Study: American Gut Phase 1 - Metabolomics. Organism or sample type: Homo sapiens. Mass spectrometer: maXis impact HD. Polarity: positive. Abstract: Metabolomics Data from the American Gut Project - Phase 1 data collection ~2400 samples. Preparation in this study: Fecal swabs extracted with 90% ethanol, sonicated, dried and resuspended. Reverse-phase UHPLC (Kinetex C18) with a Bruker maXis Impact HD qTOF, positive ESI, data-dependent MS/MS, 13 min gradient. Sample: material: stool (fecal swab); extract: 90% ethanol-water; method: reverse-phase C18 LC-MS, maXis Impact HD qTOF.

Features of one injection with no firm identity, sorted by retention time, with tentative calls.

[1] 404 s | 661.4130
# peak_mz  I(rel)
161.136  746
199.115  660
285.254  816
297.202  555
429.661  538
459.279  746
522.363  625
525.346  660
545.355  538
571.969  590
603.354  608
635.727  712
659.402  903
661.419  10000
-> Tentative composition C34H61O12+. A better scan would help confirm this.

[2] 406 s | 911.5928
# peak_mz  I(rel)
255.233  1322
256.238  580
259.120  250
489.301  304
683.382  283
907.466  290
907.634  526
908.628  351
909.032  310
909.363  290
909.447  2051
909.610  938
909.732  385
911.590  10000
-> Ion formula C44H88NaO17+; adduct and structure open. This ion alone may not settle the call.

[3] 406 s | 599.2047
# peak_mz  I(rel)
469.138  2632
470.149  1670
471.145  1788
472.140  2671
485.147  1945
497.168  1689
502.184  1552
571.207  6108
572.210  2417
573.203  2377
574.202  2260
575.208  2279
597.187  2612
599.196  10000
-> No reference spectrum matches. No formula scored well. Neutral losses: CO to 571.207.

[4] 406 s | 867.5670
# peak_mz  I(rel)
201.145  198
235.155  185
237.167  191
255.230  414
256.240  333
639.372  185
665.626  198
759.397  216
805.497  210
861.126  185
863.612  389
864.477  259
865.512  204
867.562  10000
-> Tentative composition C42H84NaO16+. This ion alone may not settle the call.

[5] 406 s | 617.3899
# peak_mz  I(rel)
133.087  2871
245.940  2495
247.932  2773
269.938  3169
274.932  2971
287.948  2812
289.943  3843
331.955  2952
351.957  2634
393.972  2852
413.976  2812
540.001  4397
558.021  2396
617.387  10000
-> Tentative composition C30H58NaO11+. A better scan would help confirm this. Much of the strong signal is not assigned to this ion.

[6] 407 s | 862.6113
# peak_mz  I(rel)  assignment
131.070  220
133.085  636  C6H13O3+
164.032  225
203.151  202
255.232  10000  C16H31O2+
256.235  769
257.240  202
299.255  254
731.378  231
845.586  283
858.493  312
862.608  2086  precursor
-> Likely CCCCCCCCCCCCCC(=O)OCCOCCOCCOCCOCCOCCOCCOCCOCCOCCOCCOCCOCCOCCO or a close isomer (C42H84O16, [M+NH4]+). Class: Fatty Acyls. Estimated probability 0.75.
Candidates for C42H84O16 [M+NH4]+, with the chance of each: 0.75 CCCCCCCCCCCCCC(=O)OCCOCCOCCOCCOCCOCCOCCOCCOCCOCCOCCOCCOCCOCCO | 0.25 other

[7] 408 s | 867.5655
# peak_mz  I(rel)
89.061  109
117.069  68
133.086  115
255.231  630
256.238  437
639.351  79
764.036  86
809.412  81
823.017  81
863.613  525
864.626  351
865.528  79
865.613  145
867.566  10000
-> Tentative composition C42H84NaO16+. This ion alone may not settle the call.

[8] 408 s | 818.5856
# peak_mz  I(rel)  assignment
89.060  1388  C4H9O2+
119.089  387
133.087  482  C6H13O3+
177.116  532
241.196  215
255.233  10000  C16H31O2+
256.236  2294
427.252  241
637.403  298
697.414  545
757.456  279
759.449  222
801.583  526
818.593  4202
-> Likely CCCCCCCCCCCCCC(=O)OCCOCCOCCOCCOCCOCCOCCOCCOCCOCCOCCOCCOCCO or a close isomer (C40H80O15, [M+NH4]+). Class: Fatty Acyls. Estimated probability 0.75.
Candidates for C40H80O15 [M+NH4]+, with the chance of each: 0.75 CCCCCCCCCCCCCC(=O)OCCOCCOCCOCCOCCOCCOCCOCCOCCOCCOCCOCCOCCO | 0.25 other
